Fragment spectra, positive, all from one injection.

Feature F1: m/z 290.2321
strong (>30%): 99.0442 [C5H7O2+] 123.0805 127.1118 [C8H15O+] 195.1018 209.1538 [C13H21O2+ (loss of C2H11NO2)] 227.1648 [C13H23O3+ (loss of C2H9NO)] 237.1122 255.1227
medium (5-30%): 71.0495 [C4H7O+] 81.0702 [C6H9+] 85.0650 [C5H9O+] 86.0965 105.0702 [C8H9+] 109.1011 [C8H13+] 111.0805 [C7H11O+] 121.0649 [C8H9O+] 123.1171 [C9H15+] 125.0600 [C7H9O2+] 125.0962 127.0757 [C7H11O2+] 133.1013 135.0799 [C9H11O+] 149.0967 [C10H13O+] 151.1121 [C10H15O+] 153.0909 [C9H13O2+] 173.1320 [C13H17+] 191.1430 [C13H19O+ (loss of C2H13NO3)] 209.1187
ID: Best ion formula, uncertain: C15H32NO4+. Confidence 0.61. Retention 2.3 min.

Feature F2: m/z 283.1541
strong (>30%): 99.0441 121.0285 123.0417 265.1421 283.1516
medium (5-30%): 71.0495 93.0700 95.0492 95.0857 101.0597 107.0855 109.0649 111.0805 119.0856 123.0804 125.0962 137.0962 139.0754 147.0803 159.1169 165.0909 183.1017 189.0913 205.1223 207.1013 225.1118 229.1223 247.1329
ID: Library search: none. No confident formula. Losses from the precursor: 2 H2O to 247.1329, 3 H2O to 229.1223, C6H10O4 to 137.0962. Low-mass fragments fit 159.1169 C12H15+, 119.0856 C9H11+, 107.0855 C8H11+, 95.0857 C7H11+, 93.0700 C7H9+, 71.0495 C4H7O+. Retention 2.4 min.

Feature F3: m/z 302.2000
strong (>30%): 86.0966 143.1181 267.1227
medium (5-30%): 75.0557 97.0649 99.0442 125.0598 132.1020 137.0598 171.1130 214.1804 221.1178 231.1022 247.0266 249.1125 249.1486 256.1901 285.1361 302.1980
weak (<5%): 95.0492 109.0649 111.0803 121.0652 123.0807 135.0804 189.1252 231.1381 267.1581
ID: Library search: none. No confident formula. Low-mass fragments fit 99.0442 C5H7O2+, 86.0966 C5H12N+, 75.0557 C2H7N2O+. Often a marker: 86.0966 (leucine or isoleucine immonium); isomers are possible. Retention 2.3 min.

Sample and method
Source: Homo sapiens
Instrument: Q Exactive
Extract: ethanol-water (9:1)
Material: vagina
Clinical group: healthy
Method: C18 positive ESI, Q Exactive
Title: Amerindians UrbanizationGradient
Keywords: feces, urine, skin, urban
